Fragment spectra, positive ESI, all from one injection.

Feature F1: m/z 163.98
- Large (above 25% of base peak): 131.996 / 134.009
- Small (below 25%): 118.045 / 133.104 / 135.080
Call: Likely inorganic or metal-containing ion. This scan alone may not settle the call. (p = 0.78). RT 15.6 min.

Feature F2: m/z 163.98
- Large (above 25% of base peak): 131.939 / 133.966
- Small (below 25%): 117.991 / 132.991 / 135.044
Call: Likely inorganic or metal-containing ion. (p = 0.80). RT 15.6 min.

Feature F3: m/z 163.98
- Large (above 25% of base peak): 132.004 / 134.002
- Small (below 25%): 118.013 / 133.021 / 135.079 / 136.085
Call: Likely inorganic or metal-containing ion. This scan alone may not settle the call. (p = 0.78). RT 15.5 min.

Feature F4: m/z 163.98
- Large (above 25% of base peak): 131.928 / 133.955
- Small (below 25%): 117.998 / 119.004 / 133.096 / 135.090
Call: Likely inorganic or metal-containing ion. This scan alone may not settle the call. (p = 0.78). RT 15.7 min.

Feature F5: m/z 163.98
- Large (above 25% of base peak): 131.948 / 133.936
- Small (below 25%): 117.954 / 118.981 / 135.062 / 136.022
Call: Probably not a sample metabolite as such: iron adduct ion, FeC6H6NO+. This scan alone may not settle the call. (p = 0.89). RT 15.5 min.

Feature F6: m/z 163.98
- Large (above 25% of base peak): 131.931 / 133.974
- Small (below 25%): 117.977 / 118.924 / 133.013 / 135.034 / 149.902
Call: Likely inorganic or metal-containing ion. This scan alone may not settle the call. (p = 0.78). RT 15.4 min.

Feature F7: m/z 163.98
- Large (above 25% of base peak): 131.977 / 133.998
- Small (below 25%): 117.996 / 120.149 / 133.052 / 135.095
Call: Likely inorganic or metal-containing ion. This scan alone may not settle the call. (p = 0.78). RT 15.5 min.

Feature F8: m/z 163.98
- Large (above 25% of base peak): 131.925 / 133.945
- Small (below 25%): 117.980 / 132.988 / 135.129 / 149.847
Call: Likely inorganic or metal-containing ion. This scan alone may not settle the call. (p = 0.78). RT 15.7 min.

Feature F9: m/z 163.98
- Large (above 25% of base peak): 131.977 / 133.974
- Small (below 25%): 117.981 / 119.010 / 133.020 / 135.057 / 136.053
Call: Likely inorganic or metal-containing ion. (p = 0.80). RT 15.8 min.

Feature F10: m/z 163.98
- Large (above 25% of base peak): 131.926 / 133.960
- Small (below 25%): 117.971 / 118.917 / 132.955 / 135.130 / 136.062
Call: Likely inorganic or metal-containing ion. (p = 0.80). RT 15.6 min.

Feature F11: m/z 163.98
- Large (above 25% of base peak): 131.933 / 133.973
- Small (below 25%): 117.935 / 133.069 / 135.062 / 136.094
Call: Likely inorganic or metal-containing ion. (p = 0.80). RT 15.5 min.

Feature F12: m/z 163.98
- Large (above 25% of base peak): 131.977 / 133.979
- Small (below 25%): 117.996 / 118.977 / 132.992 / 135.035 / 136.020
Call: Likely inorganic or metal-containing ion. This scan alone may not settle the call. (p = 0.78). RT 15.6 min.

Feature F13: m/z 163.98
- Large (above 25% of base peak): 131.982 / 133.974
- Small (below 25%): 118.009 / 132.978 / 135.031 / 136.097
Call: Likely inorganic or metal-containing ion. This scan alone may not settle the call. (p = 0.78). RT 15.4 min.

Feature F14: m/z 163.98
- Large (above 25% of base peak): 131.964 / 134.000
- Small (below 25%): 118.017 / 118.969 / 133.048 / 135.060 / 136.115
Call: Likely inorganic or metal-containing ion. This scan alone may not settle the call. (p = 0.78). RT 15.6 min.

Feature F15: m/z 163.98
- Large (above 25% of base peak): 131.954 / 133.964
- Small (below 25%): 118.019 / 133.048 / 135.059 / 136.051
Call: Likely inorganic or metal-containing ion. This scan alone may not settle the call. (p = 0.78). RT 15.6 min.

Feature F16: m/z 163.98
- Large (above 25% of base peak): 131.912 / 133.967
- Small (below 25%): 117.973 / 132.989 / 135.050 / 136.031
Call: Likely inorganic or metal-containing ion. This scan alone may not settle the call. (p = 0.78). RT 15.7 min.

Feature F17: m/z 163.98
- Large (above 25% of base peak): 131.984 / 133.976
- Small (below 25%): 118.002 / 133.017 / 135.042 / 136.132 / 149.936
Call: Likely inorganic or metal-containing ion. This scan alone may not settle the call. (p = 0.78). RT 15.7 min.

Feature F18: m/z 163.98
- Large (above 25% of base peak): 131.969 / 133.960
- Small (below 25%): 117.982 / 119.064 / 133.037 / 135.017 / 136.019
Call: Likely inorganic or metal-containing ion. This scan alone may not settle the call. (p = 0.78). RT 15.7 min.

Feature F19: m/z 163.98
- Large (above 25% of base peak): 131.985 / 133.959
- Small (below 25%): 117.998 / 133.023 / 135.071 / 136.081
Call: Likely inorganic or metal-containing ion. This scan alone may not settle the call. (p = 0.78). RT 15.7 min.

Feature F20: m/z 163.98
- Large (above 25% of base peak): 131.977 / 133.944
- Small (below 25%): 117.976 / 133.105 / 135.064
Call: Likely inorganic or metal-containing ion. This scan alone may not settle the call. (p = 0.78). RT 15.7 min.

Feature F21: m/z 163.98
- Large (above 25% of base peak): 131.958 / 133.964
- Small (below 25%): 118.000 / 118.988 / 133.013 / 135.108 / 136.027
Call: Likely inorganic or metal-containing ion. This scan alone may not settle the call. (p = 0.78). RT 15.5 min.

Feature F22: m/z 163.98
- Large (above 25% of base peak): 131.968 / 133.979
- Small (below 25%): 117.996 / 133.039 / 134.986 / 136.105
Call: Likely inorganic or metal-containing ion. This scan alone may not settle the call. (p = 0.78). RT 15.8 min.

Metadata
Organism: Homo sapiens
MS platform: LTQ Orbitrap Velos (Thermo Scientific)
Study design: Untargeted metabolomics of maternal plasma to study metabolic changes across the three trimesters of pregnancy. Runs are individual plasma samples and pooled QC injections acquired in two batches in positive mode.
Material: maternal plasma
Study: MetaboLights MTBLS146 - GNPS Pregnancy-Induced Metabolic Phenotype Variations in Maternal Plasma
